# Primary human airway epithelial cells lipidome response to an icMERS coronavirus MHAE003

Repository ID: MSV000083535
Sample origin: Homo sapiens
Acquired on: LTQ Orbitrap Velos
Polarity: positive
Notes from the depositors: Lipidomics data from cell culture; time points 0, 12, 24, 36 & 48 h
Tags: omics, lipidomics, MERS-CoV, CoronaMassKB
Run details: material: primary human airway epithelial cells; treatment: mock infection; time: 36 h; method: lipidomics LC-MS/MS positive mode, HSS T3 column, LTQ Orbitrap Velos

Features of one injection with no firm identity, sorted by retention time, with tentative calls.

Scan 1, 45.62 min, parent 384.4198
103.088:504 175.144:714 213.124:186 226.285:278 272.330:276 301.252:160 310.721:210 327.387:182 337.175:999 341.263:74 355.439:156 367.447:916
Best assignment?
Tentative composition C25H54NO+. A better scan would help confirm this. Much of the strong signal is not assigned to this ion.

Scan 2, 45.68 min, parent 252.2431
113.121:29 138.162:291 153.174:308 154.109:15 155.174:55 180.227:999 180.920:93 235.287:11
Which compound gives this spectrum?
The ion is C15H30N3+. A better scan would help confirm this. Much of the strong signal is not assigned to this ion.

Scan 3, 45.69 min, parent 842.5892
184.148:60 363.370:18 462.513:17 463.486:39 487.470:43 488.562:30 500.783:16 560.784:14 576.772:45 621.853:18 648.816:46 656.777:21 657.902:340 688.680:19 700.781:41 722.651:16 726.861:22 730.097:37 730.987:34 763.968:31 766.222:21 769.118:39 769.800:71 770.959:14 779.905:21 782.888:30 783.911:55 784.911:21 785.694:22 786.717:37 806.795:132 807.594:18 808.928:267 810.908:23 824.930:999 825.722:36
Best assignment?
Tentative composition C46H85NO10P+. A better scan would help confirm this. Much of the strong signal is not assigned to this ion.

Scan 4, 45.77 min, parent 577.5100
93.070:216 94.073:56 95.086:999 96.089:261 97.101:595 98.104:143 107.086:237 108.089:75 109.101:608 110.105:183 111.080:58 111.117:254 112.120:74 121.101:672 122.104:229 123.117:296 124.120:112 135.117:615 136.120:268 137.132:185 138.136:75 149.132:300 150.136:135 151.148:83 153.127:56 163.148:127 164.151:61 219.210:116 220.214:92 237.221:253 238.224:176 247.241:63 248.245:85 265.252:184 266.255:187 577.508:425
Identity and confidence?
Small ions: 163.148 C12H19+, 149.132 C11H17+, 137.132 C10H17+, 135.117 C10H15+, 123.117 C9H15+, 121.101 C9H13+, 111.117 C8H15+, 109.101 C8H13+, 107.086 C8H11+, 97.101 C7H13+, 95.086 C7H11+, 93.070 C7H9+. Candidate ion formulas, none certain: C37H70O2P+ (score 0.80, explains 72%).

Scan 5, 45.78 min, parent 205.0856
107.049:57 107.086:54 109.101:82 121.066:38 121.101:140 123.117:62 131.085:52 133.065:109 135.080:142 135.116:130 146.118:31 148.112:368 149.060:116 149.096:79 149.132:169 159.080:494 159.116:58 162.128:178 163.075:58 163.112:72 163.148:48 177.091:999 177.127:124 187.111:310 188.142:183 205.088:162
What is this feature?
Tentative composition C12H13O3+.
Peaks:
  177.091 = C11H13O2+ (CO lost)
  163.075 = C10H11O2+ (C2H2O lost)
  159.080 = C11H11O+ (CH2O2 lost)
  149.096 = C10H13O+ (C2O2 lost)
  149.060 = C9H9O2+ (C3H4O lost)
  135.080 = C9H11O+ (C3H2O2 lost)
  133.065 = C9H9O+ (C3H4O2 lost)
  131.085 = C10H11+ (C2H2O3 lost)
  121.101 = C9H13+ (C3O3 lost)
  107.086 = C8H11+ (C4H2O3 lost)
  107.049 = C7H7O+ (C5H6O2 lost)

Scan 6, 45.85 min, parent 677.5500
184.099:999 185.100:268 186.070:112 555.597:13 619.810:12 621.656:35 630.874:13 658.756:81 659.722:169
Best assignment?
Tentative composition C45H73O4+. A better scan would help confirm this. Much of the strong signal is not assigned to this ion.

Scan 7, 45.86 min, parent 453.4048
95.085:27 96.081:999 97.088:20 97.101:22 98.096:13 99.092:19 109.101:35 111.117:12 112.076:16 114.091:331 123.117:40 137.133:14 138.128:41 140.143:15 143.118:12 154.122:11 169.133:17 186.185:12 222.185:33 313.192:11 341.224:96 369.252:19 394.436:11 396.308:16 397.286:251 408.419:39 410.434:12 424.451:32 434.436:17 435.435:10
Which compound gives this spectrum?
Small ions: 96.081 C6H10N+. Candidate ion formulas, none certain: C27H53N2O3+ (score 0.11, explains 68%).

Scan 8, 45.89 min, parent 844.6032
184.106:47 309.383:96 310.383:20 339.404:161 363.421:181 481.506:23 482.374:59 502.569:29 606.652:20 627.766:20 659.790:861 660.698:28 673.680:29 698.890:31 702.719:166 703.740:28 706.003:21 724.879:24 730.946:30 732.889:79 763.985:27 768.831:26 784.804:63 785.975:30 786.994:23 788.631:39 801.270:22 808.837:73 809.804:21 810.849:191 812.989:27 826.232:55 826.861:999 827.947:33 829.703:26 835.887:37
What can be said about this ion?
Tentative composition C46H87NO10P+. A better scan would help confirm this. Much of the strong signal is not assigned to this ion.

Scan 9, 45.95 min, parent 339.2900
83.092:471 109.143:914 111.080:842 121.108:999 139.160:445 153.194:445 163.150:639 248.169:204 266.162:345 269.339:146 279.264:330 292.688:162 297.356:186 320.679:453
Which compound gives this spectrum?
The ion is C21H39O3+. A better scan would help confirm this. Much of the strong signal is not assigned to this ion.

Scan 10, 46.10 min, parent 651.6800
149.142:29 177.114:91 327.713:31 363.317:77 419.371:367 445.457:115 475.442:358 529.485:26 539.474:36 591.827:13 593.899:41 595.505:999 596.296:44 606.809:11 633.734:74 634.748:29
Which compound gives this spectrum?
Tentative composition C42H87N2O2+. A better scan would help confirm this. Much of the strong signal is not assigned to this ion.

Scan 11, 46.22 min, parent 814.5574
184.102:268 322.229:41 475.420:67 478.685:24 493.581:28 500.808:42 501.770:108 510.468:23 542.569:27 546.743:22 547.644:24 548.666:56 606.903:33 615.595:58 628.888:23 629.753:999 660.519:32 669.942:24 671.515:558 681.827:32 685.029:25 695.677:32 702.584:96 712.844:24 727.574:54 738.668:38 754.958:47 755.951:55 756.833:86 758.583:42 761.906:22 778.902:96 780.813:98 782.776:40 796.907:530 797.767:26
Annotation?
Tentative composition C44H81NO10P+. Much of the strong signal is not assigned to this ion.

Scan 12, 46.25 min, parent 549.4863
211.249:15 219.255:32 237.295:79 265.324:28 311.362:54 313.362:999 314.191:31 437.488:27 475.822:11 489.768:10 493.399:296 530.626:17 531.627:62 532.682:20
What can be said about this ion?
The ion is C35H65O4+. A better scan would help confirm this. Much of the strong signal is not assigned to this ion.

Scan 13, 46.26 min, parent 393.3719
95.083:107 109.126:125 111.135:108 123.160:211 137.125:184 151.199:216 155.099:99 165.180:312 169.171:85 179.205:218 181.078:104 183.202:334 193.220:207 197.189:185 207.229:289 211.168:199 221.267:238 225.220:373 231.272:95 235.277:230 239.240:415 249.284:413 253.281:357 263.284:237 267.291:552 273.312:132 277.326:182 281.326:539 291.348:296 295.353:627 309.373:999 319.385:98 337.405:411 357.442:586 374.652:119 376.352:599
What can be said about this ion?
Tentative composition C26H49O2+. A better scan would help confirm this. Much of the strong signal is not assigned to this ion.

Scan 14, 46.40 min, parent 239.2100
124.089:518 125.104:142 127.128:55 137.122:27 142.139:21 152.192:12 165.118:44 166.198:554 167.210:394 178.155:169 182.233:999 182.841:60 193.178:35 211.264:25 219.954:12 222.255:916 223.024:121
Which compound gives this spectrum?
The ion is C14H27N2O+. A better scan would help confirm this. Much of the strong signal is not assigned to this ion.

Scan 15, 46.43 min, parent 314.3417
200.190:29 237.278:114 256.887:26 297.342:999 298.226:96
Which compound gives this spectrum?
Tentative composition C20H44NO+. A better scan would help confirm this. Much of the strong signal is not assigned to this ion.

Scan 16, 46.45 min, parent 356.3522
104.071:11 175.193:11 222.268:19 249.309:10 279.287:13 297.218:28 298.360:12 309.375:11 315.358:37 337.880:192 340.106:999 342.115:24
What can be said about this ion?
Tentative composition C22H46NO2+. Much of the strong signal is not assigned to this ion.
